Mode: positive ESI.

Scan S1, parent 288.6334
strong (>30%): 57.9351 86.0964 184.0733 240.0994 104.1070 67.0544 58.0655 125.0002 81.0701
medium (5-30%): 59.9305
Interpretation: By mass alone: 86.0964 C5H12N+, 81.0701 C6H9+, 67.0544 C5H7+, 58.0655 C3H8N+. No confident formula. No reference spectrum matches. RT = 781 s

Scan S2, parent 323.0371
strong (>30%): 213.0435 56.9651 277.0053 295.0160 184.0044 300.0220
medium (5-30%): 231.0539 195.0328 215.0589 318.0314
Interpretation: Probably not a sample metabolite as such: calcium adduct ion, CaC12H15N2O4S+. Confidence 0.64. RT = 404 s

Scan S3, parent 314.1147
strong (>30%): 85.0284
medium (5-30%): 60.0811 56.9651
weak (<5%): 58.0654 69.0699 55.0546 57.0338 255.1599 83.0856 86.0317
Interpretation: Tentative composition C15H21ClNO4+. Confidence 0.72. RT = 575 s.
Candidates for C15H20ClNO4 [M+H]+, with the chance of each: C[N+](C)(C)CC(CC(=O)[O-])OC(=O)Cc1ccccc1Cl (in silico), p=6%; C[N+](C)(C)CC(CC(=O)[O-])OC(=O)Cc1cccc(Cl)c1 (in silico), p=4%; C[N+](C)(C)CC(CC(=O)[O-])OC(=O)Cc1ccc(Cl)cc1 (in silico), p=3%; other, p=87%

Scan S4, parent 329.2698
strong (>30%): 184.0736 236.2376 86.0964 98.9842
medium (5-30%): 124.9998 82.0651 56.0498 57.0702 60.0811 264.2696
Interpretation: By mass alone: 86.0964 C5H12N+, 82.0651 C5H8N+, 60.0811 C3H10N+, 57.0702 C4H9+, 56.0498 C3H6N+. No confident formula. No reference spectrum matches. RT = 795 s

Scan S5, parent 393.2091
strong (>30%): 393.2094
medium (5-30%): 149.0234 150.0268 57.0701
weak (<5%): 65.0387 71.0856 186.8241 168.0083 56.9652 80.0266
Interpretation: Likely Octaethylene glycol, OCCOCCOCCOCCOCCOCCOCCOCCO (C16H34O9, [M+Na]+). Another ion of the same compound would help confirm this. Confidence 0.75. RT = 312 s

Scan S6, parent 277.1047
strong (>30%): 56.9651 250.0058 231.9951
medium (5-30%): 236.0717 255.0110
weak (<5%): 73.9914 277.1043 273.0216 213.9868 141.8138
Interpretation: Tentative composition C13H18NaO5+. Another ion of the same compound would help confirm this. Much of the strong signal is not assigned to this ion. RT = 632 s

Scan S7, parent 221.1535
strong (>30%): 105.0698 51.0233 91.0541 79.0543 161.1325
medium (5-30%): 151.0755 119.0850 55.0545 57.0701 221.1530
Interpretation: Precursor loses C2H4O2 to 161.1325. Assigned ions: 105.0698 C8H9+, 91.0541 C7H7+, 51.0233 C4H3+. Ion C14H21O2+, likely [M+H]+ of C14H20O2; structure open. Confidence 0.75. RT = 817 s

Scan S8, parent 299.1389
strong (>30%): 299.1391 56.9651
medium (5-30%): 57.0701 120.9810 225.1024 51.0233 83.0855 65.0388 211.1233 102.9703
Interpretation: Tentative composition C17H19N2O3+. The call may need more than this one scan. Confidence 0.68. RT = 448 s

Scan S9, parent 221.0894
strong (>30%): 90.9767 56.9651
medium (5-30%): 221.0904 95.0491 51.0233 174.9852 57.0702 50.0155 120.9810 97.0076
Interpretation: The ion is C9H14N2NaO3+. Another ion of the same compound would help confirm this. Much of the strong signal is not assigned to this ion. RT = 168 s

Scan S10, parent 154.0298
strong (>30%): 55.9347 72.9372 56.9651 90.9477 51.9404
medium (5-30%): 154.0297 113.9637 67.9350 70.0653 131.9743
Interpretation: Reads as inorganic or metal-containing ion. Confidence 0.65. RT = 115 s

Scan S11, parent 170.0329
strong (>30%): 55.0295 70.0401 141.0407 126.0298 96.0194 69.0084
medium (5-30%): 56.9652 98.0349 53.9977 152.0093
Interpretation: By mass alone: 96.0194 C3H2N3O+, 70.0401 C2H4N3+, 69.0084 C2HN2O+, 55.0295 C2H3N2+. No confident formula. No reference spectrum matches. RT = 88 s

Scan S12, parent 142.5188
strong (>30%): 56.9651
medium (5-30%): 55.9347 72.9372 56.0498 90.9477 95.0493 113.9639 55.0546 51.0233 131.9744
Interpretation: No confident formula. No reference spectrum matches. RT = 87 s

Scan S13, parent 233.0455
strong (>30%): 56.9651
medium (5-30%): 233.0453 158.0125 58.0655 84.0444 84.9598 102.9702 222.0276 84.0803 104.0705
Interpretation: Precursor loses C2H5NO2 to 158.0125. By mass alone: 84.0444 C4H6NO+, 58.0655 C3H8N+. No confident formula. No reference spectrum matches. RT = 100 s

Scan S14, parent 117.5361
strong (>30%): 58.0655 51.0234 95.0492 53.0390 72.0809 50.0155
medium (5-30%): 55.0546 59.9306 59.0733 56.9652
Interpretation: No confident formula. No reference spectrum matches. RT = 239 s

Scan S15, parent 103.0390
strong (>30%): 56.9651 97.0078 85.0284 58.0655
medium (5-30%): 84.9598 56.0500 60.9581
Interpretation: Precursor loses H2O to 85.0284. Ion C4H7O3+, likely [M+H]+ of C4H6O3; structure open. Much of the strong signal is not assigned to this ion. RT = 103 s

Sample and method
Source: Homo sapiens
Mass spectrometer: Q Exactive
Study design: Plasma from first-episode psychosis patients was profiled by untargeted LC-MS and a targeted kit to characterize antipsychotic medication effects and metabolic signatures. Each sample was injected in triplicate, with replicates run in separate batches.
Sample: material: plasma; clinical group: first episode psychosis
Study: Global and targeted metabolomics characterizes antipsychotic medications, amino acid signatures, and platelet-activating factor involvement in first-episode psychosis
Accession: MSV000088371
